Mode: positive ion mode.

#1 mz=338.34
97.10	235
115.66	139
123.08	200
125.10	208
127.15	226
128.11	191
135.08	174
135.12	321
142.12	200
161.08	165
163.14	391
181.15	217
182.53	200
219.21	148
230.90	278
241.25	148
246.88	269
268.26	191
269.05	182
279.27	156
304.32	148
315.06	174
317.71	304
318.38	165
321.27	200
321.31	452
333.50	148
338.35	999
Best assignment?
Tentative composition C22H44NO+. A better scan would help confirm this. Elutes at 419 s.

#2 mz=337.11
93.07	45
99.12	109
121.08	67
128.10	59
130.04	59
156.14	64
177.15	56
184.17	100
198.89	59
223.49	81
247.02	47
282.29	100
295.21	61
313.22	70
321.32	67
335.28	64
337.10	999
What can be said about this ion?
Tentative composition C18H18NaO5+. A better scan would help confirm this. Elutes at 421 s.

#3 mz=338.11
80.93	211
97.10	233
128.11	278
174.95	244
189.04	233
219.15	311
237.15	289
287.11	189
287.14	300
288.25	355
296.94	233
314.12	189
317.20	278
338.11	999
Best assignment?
Tentative composition C18H18NaO5+. What was isolated is the M+1 isotope of that ion. Elutes at 424 s.

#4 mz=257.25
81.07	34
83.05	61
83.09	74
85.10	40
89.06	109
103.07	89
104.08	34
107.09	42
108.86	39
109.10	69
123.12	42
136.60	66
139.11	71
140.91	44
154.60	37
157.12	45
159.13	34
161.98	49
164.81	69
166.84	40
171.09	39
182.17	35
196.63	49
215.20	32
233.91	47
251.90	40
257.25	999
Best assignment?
Tentative composition C16H33O2+. A better scan would help confirm this. Elutes at 448 s.

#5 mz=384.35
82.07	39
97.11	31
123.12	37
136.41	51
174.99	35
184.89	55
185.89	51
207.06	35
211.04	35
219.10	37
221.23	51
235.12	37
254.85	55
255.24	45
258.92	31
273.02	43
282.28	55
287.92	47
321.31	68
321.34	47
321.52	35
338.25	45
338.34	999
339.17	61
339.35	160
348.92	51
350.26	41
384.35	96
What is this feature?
Ion formula C23H46NO3+; adduct and structure open. A better scan would help confirm this. Elutes at 455 s.

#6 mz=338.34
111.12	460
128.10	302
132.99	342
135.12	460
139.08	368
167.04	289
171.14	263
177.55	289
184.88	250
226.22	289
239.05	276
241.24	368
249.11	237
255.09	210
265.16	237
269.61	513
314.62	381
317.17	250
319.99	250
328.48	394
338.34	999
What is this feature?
Ion formula C22H44NO+; adduct and structure open. A better scan would help confirm this. Elutes at 456 s.

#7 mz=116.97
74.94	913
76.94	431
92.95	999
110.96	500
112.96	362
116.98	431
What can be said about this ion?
Likely inorganic or metal-containing ion. A better scan would help confirm this. Elutes at 460 s.

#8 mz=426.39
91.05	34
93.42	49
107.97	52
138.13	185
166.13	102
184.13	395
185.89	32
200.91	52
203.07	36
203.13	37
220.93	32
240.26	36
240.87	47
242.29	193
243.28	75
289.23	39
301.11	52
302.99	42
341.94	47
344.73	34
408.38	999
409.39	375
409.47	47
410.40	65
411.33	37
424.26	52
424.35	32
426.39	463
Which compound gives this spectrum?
Ion formula C26H52NO3+; adduct and structure open. A better scan would help confirm this. Elutes at 464 s.

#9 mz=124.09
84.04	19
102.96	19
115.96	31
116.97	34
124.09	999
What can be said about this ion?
Ion formula C6H10N3+; adduct and structure open. A better scan would help confirm this. Elutes at 467 s.

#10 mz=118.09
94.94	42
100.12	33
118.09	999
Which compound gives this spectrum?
Tentative composition C5H12NO2+. A better scan would help confirm this. Elutes at 468 s.

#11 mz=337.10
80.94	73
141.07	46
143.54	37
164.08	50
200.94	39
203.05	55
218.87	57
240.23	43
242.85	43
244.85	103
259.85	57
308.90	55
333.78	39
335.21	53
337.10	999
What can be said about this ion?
Tentative composition C18H18NaO5+. A better scan would help confirm this. Elutes at 471 s.

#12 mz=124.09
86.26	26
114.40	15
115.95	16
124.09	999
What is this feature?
Tentative composition C6H10N3+. A better scan would help confirm this. Elutes at 485 s.

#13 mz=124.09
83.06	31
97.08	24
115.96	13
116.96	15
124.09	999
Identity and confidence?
Tentative composition C6H10N3+. A better scan would help confirm this. Elutes at 487 s.

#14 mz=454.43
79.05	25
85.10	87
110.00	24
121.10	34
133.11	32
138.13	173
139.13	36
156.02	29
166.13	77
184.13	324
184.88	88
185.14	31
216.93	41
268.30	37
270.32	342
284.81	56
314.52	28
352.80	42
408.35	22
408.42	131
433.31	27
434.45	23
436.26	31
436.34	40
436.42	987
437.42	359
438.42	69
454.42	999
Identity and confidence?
Ion formula C28H56NO3+; adduct and structure open. A better scan would help confirm this. Elutes at 495 s.

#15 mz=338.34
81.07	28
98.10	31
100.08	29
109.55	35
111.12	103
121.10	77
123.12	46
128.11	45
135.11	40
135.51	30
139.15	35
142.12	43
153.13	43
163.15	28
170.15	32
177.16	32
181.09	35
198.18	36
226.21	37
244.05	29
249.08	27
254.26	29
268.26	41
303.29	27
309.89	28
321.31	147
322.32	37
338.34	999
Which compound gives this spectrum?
Ion formula C22H44NO+; adduct and structure open. A better scan would help confirm this. Elutes at 497 s.

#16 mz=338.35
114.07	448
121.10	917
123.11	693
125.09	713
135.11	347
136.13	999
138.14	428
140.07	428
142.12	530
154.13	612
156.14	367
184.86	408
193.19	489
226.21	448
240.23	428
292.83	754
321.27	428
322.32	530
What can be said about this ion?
Tentative composition C22H44NO+. A better scan would help confirm this. Elutes at 498 s.

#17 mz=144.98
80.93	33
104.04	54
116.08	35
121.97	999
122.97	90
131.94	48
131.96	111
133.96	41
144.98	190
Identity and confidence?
Tentative composition C5H2N2NaS+. A better scan would help confirm this. Elutes at 505 s.

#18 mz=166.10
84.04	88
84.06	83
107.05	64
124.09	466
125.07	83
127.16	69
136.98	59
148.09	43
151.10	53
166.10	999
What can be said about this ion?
Tentative composition C8H12N3O+. A better scan would help confirm this. Elutes at 506 s.

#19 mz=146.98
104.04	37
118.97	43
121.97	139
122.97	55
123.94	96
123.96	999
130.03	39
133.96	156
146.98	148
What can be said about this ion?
Likely inorganic or metal-containing ion. A better scan would help confirm this. Elutes at 520 s.

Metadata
Instrument: impact
Run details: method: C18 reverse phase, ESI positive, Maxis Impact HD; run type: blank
Title: Malawi Legume Study
Accession: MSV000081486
